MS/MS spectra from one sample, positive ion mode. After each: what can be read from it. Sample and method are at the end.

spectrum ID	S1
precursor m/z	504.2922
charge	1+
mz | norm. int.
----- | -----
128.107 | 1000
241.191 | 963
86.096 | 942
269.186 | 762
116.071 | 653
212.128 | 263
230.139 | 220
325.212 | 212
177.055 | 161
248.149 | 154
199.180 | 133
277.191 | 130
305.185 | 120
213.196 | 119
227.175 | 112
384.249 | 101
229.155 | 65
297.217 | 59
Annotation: C23H42N3O9+; most likely C23H41N3O9 as [M+H]+. No structure assigned. (p = 0.79). Elutes at 2.9 min.
Fragment ions: 384.249: C19H34N3O5+ | 325.212: C17H29N2O4+ | 297.217: C16H29N2O3+ | 277.191: C16H25N2O2+ | 269.186: C14H25N2O3+ | 248.149: C11H22NO5+ | 241.191: C13H25N2O2+ | 230.139: C11H20NO4+ | 229.155: C11H21N2O3+ | 227.175: C12H23N2O2+ | 213.196: C12H25N2O+ | 212.128: C11H18NO3+ | 199.180: C11H23N2O+ | 177.055: C10H9O3+ | 128.107: C7H14NO+ | 116.071: C5H10NO2+ | 86.096: C5H12N+

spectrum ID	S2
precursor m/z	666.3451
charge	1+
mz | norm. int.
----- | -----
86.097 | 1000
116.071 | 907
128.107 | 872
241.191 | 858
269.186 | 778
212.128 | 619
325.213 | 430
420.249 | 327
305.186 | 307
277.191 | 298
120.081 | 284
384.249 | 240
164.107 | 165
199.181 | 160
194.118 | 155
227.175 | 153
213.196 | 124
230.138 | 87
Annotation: Low-mass fragments fit 120.081 C8H10N+, 116.071 C5H10NO2+, 86.097 C5H12N+. Often a marker: 120.081 (phenylalanine immonium), 86.097 (leucine or isoleucine immonium); isomers are possible. No formula scored well. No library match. Elutes at 2.9 min.

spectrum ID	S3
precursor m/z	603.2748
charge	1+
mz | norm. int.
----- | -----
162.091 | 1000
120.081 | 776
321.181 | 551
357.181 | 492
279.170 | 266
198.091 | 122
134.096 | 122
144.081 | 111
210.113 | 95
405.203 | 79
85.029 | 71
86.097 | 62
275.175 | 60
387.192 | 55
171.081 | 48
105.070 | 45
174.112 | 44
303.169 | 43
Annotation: Ion formula probably C27H43N2O13+. (p = 0.59). Elutes at 2.9 min.
Fragment ions: 405.203: C21H29N2O6+ | 321.181: C17H25N2O4+ | 303.169: C17H23N2O3+ | 279.170: C15H23N2O3+ | 275.175: C16H23N2O2+ | 210.113: C11H16NO3+ | 198.091: C13H12NO+ | 174.112: C8H16NO3+ | 171.081: C12H11O+ | 162.091: C10H12NO+ | 144.081: C10H10N+ | 134.096: C9H12N+ | 120.081: C8H10N+ | 105.070: C8H9+ | 86.097: C5H12N+ | 85.029: C4H5O2+

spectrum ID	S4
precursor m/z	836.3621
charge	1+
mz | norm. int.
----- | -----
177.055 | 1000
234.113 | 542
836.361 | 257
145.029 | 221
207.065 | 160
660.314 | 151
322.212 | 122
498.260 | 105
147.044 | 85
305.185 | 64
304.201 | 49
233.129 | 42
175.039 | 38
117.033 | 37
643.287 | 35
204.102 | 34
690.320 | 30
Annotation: C43H54N3O14+; most likely C43H53N3O14 as [M+H]+. No structure assigned. (p = 0.81). Elutes at 2.9 min.
Fragment ions: 836.361: C43H54N3O14+ precursor | 498.260: C27H36N3O6+ | 322.212: C17H28N3O3+ | 305.185: C17H25N2O3+ | 304.201: C17H26N3O2+ | 234.113: C13H16NO3+ | 233.129: C13H17N2O2+ | 207.065: C11H11O4+ | 177.055: C10H9O3+ | 147.044: C9H7O2+ | 145.029: C9H5O2+

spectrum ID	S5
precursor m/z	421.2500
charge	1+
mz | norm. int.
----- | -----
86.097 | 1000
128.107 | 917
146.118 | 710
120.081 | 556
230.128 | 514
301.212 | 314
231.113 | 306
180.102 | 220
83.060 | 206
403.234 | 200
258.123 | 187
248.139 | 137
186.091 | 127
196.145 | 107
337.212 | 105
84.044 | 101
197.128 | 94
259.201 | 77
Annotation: Low-mass fragments fit 120.081 C8H10N+, 86.097 C5H12N+, 84.044 C4H6NO+, 83.060 C4H7N2+. Often a marker: 120.081 (phenylalanine immonium), 86.097 (leucine or isoleucine immonium); isomers are possible. No formula scored well. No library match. Elutes at 2.9 min.

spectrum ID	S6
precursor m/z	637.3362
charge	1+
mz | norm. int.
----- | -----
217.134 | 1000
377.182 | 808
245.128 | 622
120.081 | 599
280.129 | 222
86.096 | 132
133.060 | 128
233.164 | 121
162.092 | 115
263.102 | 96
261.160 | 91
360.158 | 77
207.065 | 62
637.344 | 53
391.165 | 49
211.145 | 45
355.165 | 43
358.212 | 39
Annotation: Low-mass fragments fit 120.081 C8H10N+, 86.096 C5H12N+. Often a marker: 120.081 (phenylalanine immonium); isomers are possible. No formula scored well. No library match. Elutes at 2.9 min.

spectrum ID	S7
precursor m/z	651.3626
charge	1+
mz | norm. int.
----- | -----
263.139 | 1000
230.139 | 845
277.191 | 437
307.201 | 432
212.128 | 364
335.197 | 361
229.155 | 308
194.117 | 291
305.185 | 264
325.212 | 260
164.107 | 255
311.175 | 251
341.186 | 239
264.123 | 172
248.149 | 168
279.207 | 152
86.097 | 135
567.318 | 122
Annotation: C32H51N4O10+; most likely C32H50N4O10 as [M+H]+. No structure assigned. A better scan would help confirm this. (p = 0.71). Elutes at 2.9 min.
Fragment ions: 341.186: C20H25N2O3+ | 335.197: C18H27N2O4+ | 325.212: C17H29N2O4+ | 311.175: C19H23N2O2+ | 307.201: C17H27N2O3+ | 305.185: C17H25N2O3+ | 279.207: C16H27N2O2+ | 277.191: C16H25N2O2+ | 264.123: C14H18NO4+ | 263.139: C14H19N2O3+ | 248.149: C11H22NO5+ | 230.139: C11H20NO4+ | 229.155: C11H21N2O3+ | 212.128: C11H18NO3+ | 194.117: C11H16NO2+ | 164.107: C10H14NO+ | 86.097: C5H12N+

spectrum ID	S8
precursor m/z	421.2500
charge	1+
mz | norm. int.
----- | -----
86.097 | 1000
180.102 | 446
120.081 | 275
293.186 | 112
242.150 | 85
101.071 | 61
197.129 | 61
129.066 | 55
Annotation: Low-mass fragments fit 129.066 C5H9N2O2+, 120.081 C8H10N+, 101.071 C4H9N2O+, 86.097 C5H12N+. Often a marker: 120.081 (phenylalanine immonium), 86.097 (leucine or isoleucine immonium); isomers are possible. No formula scored well. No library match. Elutes at 2.9 min.

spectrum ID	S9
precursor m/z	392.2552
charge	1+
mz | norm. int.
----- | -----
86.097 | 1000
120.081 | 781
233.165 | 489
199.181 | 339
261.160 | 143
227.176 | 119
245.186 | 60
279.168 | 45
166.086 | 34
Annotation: [M+H]+ of C21H33N3O4; a weak lead is Leu-Ile-Phe, CCC(C)C(NC(=O)C(N)CC(C)C)C(=O)NC(Cc1ccccc1)C(=O)O or something close to it. Class: Polypeptides. (p = 0.52). Elutes at 3.0 min.
Structure candidates for C21H33N3O4 [M+H]+, most likely first: Leu-Leu-Phe, CC(C)CC(N)C(=O)NC(CC(C)C)C(=O)NC(Cc1ccccc1)C(=O)O, p=0.14 | Ile-Leu-Phe, CCC(C)C(N)C(=O)NC(CC(C)C)C(=O)NC(Cc1ccccc1)C(=O)O, p=0.05 | Ile-Ile-Phe, CCC(C)C(N)C(=O)NC(C(=O)NC(Cc1ccccc1)C(=O)O)C(C)CC, p=0.04 | Leu-Ile-Phe, CCC(C)C(NC(=O)C(N)CC(C)C)C(=O)NC(Cc1ccccc1)C(=O)O, p=0.03 | something else, p=0.74
Fragment ions: 261.160: C15H21N2O2+ | 245.186: C12H25N2O3+ | 233.165: C14H21N2O+ | 227.176: C12H23N2O2+ | 199.181: C11H23N2O+ | 120.081: C8H10N+ | 86.097: C5H12N+

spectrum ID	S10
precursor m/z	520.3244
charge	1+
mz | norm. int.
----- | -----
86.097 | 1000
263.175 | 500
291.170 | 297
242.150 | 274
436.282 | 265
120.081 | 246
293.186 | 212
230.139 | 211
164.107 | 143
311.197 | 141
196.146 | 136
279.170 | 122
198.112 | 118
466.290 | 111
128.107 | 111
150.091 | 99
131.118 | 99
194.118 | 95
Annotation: Ion formula probably C24H46N3O9+. This ion alone may not settle the call. (p = 0.87). Elutes at 3.0 min.
Fragment ions: 466.290: C24H40N3O6+ (loss of 3 H2O) | 436.282: C23H38N3O5+ (loss of CH8O4) | 311.197: C16H27N2O4+ | 279.170: C15H23N2O3+ | 263.175: C15H23N2O2+ | 242.150: C11H20N3O3+ | 230.139: C11H20NO4+ | 198.112: C10H16NO3+ | 194.118: C11H16NO2+ | 164.107: C10H14NO+ | 150.091: C9H12NO+ | 131.118: C6H15N2O+ | 128.107: C7H14NO+ | 120.081: C8H10N+ | 86.097: C5H12N+

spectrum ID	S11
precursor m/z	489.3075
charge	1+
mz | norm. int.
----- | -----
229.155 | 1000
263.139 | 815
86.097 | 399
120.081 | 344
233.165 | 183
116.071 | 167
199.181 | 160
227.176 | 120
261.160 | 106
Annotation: Ion formula probably C26H41N4O5+. (p = 0.86). Elutes at 3.0 min.
Fragment ions: 263.139: C14H19N2O3+ | 261.160: C15H21N2O2+ | 233.165: C14H21N2O+ | 229.155: C11H21N2O3+ | 227.176: C12H23N2O2+ | 199.181: C11H23N2O+ | 120.081: C8H10N+ | 116.071: C5H10NO2+ | 86.097: C5H12N+

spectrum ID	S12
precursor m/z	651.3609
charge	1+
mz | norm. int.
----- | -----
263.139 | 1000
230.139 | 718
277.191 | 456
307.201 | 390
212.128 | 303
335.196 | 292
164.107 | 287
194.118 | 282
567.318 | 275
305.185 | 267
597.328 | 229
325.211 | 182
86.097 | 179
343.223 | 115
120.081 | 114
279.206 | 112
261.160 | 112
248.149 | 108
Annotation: C32H51N4O10+; most likely C32H50N4O10 as [M+H]+. No structure assigned. A better scan would help confirm this. (p = 0.79). Elutes at 3.0 min.
Fragment ions: 597.328: C32H45N4O7+ (loss of 3 H2O) | 343.223: C17H31N2O5+ | 335.196: C18H27N2O4+ | 325.211: C17H29N2O4+ | 307.201: C17H27N2O3+ | 305.185: C17H25N2O3+ | 279.206: C16H27N2O2+ | 277.191: C16H25N2O2+ | 263.139: C14H19N2O3+ | 261.160: C15H21N2O2+ | 248.149: C11H22NO5+ | 230.139: C11H20NO4+ | 212.128: C11H18NO3+ | 194.118: C11H16NO2+ | 164.107: C10H14NO+ | 120.081: C8H10N+ | 86.097: C5H12N+

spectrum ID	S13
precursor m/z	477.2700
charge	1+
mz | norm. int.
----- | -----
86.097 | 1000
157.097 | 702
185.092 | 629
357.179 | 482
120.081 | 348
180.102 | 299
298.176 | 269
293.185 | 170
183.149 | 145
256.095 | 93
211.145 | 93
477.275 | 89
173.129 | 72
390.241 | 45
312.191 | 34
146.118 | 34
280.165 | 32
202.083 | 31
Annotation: C24H37N4O6+; most likely C24H36N4O6 as [M+H]+. No structure assigned. (p = 0.74). Elutes at 3.0 min.
Fragment ions: 477.275: C24H37N4O6+ precursor | 298.176: C14H24N3O4+ | 293.185: C16H25N2O3+ | 211.145: C11H19N2O2+ | 185.092: C8H13N2O3+ | 183.149: C10H19N2O+ | 180.102: C10H14NO2+ | 173.129: C8H17N2O2+ | 157.097: C7H13N2O2+ | 120.081: C8H10N+ | 86.097: C5H12N+

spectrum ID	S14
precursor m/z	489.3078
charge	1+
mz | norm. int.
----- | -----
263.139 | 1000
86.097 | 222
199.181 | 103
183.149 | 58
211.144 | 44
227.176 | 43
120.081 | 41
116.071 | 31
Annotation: Ion formula probably C26H41N4O5+. (p = 0.86). Elutes at 3.1 min.
Fragment ions: 263.139: C14H19N2O3+ | 227.176: C12H23N2O2+ | 211.144: C11H19N2O2+ | 199.181: C11H23N2O+ | 183.149: C10H19N2O+ | 120.081: C8H10N+ | 86.097: C5H12N+

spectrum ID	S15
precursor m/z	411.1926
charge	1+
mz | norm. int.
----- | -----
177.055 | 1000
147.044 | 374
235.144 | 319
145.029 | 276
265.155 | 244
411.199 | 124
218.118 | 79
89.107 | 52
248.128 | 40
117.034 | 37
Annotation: [M+H]+ of C23H26N2O5, probably COc1cc(C=CC(=O)NCCCCNC(=O)C=Cc2ccc(O)cc2)ccc1O. Class: Cinnamic acids and derivatives. (p = 0.73). Elutes at 3.1 min.
Structure candidates for C23H26N2O5 [M+H]+, most likely first: COc1cc(C=CC(=O)NCCCCNC(=O)C=Cc2ccc(O)cc2)ccc1O, p=0.73 | Coumaroyl feruloylputrescine, COc1cc(C=CC(=O)N(CCCCN)C(=O)C=Cc2ccc(O)cc2)ccc1O, p=0.04 | something else, p=0.23
Fragment ions: 265.155: C14H21N2O3+ | 235.144: C13H19N2O2+ (*NCCCCNC(=O)C=Cc1ccc(O)cc1) | 218.118: C13H16NO2+ (*CCCCNC(=O)C=Cc1ccc(O)cc1) | 177.055: C10H9O3+ feruloyl acylium | 147.044: C9H7O2+ coumaroyl acylium | 145.029: C9H5O2+ | 89.107: C4H13N2+

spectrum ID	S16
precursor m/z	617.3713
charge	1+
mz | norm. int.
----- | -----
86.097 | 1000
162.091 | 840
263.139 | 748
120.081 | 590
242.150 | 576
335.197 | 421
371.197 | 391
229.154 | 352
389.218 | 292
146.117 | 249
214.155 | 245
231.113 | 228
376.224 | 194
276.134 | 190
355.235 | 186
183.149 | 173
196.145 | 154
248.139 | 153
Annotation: Low-mass fragments fit 120.081 C8H10N+, 86.097 C5H12N+. Often a marker: 120.081 (phenylalanine immonium), 86.097 (leucine or isoleucine immonium); isomers are possible. No formula scored well. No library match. Elutes at 3.1 min.

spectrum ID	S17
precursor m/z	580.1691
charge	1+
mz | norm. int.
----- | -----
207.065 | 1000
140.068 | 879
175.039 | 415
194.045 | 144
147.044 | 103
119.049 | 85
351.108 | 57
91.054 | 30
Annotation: Ion formula probably C26H30NO14+. (p = 0.51). Elutes at 3.2 min.
Fragment ions: 351.108: C17H19O8+ | 207.065: C11H11O4+ | 194.045: C9H8NO4+ | 175.039: C10H7O3+ | 147.044: C9H7O2+ | 119.049: C8H7O+

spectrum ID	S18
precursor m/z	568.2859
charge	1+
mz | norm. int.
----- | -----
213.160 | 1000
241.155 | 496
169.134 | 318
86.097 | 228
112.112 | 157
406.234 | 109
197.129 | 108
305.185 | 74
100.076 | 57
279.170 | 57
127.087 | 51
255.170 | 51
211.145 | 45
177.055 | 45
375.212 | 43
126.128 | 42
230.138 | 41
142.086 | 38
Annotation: Neutral losses: C6H10O5 to 406.234. Low-mass fragments fit 112.112 C7H14N+, 86.097 C5H12N+. Often a marker: 86.097 (leucine or isoleucine immonium); isomers are possible. No formula scored well. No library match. Elutes at 3.2 min.

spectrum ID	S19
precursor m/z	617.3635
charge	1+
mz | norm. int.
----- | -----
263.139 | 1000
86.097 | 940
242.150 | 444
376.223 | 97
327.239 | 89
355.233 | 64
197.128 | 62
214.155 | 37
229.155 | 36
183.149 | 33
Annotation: C31H49N6O7+; most likely C31H48N6O7 as [M+H]+. No structure assigned. Class: Polypeptides. A better scan would help confirm this. (p = 0.85). Elutes at 3.2 min.
Fragment ions: 376.223: C20H30N3O4+ | 355.233: C17H31N4O4+ | 327.239: C16H31N4O3+ | 263.139: C14H19N2O3+ | 242.150: C11H20N3O3+ | 197.128: C10H17N2O2+ | 86.097: C5H12N+

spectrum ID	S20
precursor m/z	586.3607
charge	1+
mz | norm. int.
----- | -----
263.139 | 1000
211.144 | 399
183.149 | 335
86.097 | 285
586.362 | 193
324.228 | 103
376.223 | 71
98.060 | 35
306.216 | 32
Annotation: [M+H]+ of C31H47N5O6; a weak lead is CC(C)CC(N)C(=O)N1CCCC1C(=O)NC(CC(C)C)C(=O)N1CCCC1C(=O)NC(Cc1ccccc1)C(=O)O or something close to it. (p = 0.52). Elutes at 3.2 min.
Structure candidates for C31H47N5O6 [M+H]+, most likely first: CC(C)CC(N)C(=O)N1CCCC1C(=O)NC(CC(C)C)C(=O)N1CCCC1C(=O)NC(Cc1ccccc1)C(=O)O, p=0.34 | something else, p=0.66
Fragment ions: 586.362: C31H48N5O6+ precursor | 376.223: C20H30N3O4+ | 324.228: C17H30N3O3+ | 263.139: C14H19N2O3+ | 211.144: C11H19N2O2+ | 183.149: C10H19N2O+ | 86.097: C5H12N+

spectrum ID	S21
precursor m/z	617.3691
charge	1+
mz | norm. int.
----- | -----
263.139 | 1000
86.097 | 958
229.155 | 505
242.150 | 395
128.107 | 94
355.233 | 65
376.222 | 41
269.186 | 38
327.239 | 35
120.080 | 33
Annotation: Ion formula probably C31H49N6O7+. A better scan would help confirm this. (p = 0.61). Elutes at 3.3 min.
Fragment ions: 376.222: C20H30N3O4+ | 355.233: C17H31N4O4+ | 263.139: C14H19N2O3+ | 242.150: C11H20N3O3+ | 229.155: C11H21N2O3+ | 128.107: C7H14NO+ | 86.097: C5H12N+

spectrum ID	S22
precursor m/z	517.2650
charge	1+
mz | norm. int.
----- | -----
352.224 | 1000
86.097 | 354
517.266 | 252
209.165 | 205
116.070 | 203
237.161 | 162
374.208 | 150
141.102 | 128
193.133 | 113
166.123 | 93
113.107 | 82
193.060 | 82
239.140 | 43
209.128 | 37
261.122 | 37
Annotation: Low-mass fragments fit 116.070 C5H10NO2+, 113.107 C6H13N2+, 86.097 C5H12N+. Often a marker: 86.097 (leucine or isoleucine immonium); isomers are possible. No formula scored well. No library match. Elutes at 3.3 min.

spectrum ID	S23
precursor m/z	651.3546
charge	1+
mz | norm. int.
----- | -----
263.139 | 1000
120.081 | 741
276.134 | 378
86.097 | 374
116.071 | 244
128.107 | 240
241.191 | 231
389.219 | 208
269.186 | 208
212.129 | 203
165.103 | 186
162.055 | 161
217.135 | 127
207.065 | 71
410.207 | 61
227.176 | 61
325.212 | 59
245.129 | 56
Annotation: Low-mass fragments fit 120.081 C8H10N+, 116.071 C5H10NO2+, 86.097 C5H12N+. Often a marker: 120.081 (phenylalanine immonium), 86.097 (leucine or isoleucine immonium); isomers are possible. No formula scored well. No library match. Elutes at 3.3 min.

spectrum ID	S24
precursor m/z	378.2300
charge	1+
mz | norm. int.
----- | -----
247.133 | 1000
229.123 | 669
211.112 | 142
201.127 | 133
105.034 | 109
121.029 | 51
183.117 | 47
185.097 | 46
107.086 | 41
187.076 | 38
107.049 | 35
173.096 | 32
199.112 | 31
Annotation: Ion formula probably C21H32NO5+. (p = 0.64). Elutes at 3.3 min.
Fragment ions: 247.133: C15H19O3+ | 229.123: C15H17O2+ | 201.127: C14H17O+ | 185.097: C13H13O+ | 183.117: C14H15+ | 121.029: C7H5O2+ | 107.086: C8H11+ | 105.034: C7H5O+

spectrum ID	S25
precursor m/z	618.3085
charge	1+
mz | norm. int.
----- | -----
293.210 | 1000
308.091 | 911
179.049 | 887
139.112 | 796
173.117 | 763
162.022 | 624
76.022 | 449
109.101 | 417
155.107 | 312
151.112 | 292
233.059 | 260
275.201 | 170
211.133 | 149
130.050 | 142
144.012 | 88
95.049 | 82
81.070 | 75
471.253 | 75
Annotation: C28H48N3O10S+; most likely C28H47N3O10S as [M+H]+. No structure assigned. Class: Carboxylic acids and derivatives. (p = 0.71). Elutes at 3.3 min.
Fragment ions: 471.253: C23H39N2O6S+ | 293.210: C18H29O3+ | 275.201: C18H27O2+ | 211.133: C12H19O3+ | 173.117: C9H17O3+ | 162.022: C5H8NO3S+ | 155.107: C9H15O2+ | 151.112: C10H15O+ | 144.012: C5H6NO2S+ | 139.112: C9H15O+ | 130.050: C5H8NO3+ | 109.101: C8H13+ | 95.049: C6H7O+ | 81.070: C6H9+ | 76.022: C2H6NS+

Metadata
Organism or sample type: Zea mays
Acquired on: Q-Exactive
Preparation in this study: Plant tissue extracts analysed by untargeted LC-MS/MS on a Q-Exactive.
Sample: treatment: uninoculated control; material: seed; time: time point T4
Title: Corn Time Laps II
